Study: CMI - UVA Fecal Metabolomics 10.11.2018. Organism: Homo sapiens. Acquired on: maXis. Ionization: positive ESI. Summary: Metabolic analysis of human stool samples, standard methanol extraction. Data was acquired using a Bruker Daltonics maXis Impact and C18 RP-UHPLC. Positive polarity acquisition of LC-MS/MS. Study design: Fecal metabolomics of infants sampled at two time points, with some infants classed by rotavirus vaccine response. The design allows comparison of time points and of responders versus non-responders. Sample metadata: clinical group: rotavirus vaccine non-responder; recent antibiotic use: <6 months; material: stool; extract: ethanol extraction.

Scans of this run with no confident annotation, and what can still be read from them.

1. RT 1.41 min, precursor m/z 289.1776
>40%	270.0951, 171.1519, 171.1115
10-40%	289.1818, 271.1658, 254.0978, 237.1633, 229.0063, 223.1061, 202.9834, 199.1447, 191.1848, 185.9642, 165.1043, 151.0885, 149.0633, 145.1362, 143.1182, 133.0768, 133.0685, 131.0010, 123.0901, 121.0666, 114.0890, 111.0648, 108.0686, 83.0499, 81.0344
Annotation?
Mass differences fit H2O to 271.1658, C6H10O4 to 143.1182. Fragments with one fitting formula: 83.0499 C5H7O+, 81.0344 C5H5O+. No formula scored well. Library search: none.

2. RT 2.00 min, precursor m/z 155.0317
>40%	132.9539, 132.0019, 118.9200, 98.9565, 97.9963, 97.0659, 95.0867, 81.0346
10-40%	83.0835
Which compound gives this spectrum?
No formula scored well. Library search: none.

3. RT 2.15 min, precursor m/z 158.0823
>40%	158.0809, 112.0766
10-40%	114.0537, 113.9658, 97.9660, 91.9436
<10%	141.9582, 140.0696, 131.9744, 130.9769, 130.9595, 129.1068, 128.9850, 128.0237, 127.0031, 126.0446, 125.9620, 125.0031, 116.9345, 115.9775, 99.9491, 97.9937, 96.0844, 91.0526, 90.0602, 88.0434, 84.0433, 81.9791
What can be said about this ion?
The ion is C7H12NO3+.

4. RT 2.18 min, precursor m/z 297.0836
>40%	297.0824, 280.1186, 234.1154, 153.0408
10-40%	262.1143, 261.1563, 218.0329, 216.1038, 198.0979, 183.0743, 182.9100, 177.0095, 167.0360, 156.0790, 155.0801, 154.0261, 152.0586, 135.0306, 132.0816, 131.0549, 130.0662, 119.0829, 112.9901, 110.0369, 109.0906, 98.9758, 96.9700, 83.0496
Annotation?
Mass differences fit C6H10O5 to 135.0306. Fragments with one fitting formula: 132.0816 C9H10N+, 83.0496 C5H7O+. No formula scored well. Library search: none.

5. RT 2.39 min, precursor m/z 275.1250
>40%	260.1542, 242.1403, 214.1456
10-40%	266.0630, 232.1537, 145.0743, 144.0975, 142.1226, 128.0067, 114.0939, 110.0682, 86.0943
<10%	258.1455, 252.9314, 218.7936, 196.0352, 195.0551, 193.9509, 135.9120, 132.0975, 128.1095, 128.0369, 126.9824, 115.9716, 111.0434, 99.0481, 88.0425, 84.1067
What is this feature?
Ion formula probably C11H19N2O6+. This scan alone may not settle the call. Much of the strong signal is not assigned to this ion.

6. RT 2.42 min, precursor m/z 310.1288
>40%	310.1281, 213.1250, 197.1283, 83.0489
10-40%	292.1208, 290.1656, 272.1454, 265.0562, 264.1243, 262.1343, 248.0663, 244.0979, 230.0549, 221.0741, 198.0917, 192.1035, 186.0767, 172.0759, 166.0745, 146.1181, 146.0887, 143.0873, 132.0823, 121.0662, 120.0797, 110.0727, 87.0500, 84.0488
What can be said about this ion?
Mass differences fit CH2O2 to 264.1243. No formula scored well. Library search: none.

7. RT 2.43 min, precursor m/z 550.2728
>40%	228.1366
10-40%	547.2619, 419.0661, 347.1880, 329.1826, 313.1449 [C19H21O4+], 295.1381, 287.1584 [C8H23N4O7+], 285.0579 [C7H13N2O10+], 267.9711, 267.1339 [C13H19N2O4+], 229.1351 [C14H17N2O+], 204.0865 [C8H14NO5+], 200.1386, 186.0739, 177.1464, 139.0571, 138.0553 [C7H8NO2+], 126.0558 [C6H8NO2+], 110.0607 [C6H8NO+], 98.0599 [C5H8NO+], 96.0470, 86.0959 [C5H12N+], 84.0456 [C4H6NO+]
<10%	547.2090, 385.1346, 217.0800, 189.0454
Identity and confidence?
C22H40N5O11+; most likely C22H39N5O11 as [M+H]+. No structure assigned. This scan alone may not settle the call. Estimated probability 0.74.

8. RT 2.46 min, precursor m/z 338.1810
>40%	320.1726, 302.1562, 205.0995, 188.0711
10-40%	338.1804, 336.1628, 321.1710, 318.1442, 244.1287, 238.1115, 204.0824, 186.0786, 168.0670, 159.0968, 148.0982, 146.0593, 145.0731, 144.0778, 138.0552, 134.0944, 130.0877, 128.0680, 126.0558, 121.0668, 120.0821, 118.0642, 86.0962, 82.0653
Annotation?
Fragments with one fitting formula: 168.0670 C8H10NO3+, 148.0982 C6H14NO3+, 130.0877 C6H12NO2+, 126.0558 C6H8NO2+, 120.0821 C8H10N+, 86.0962 C5H12N+, 82.0653 C5H8N+. No formula scored well. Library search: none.
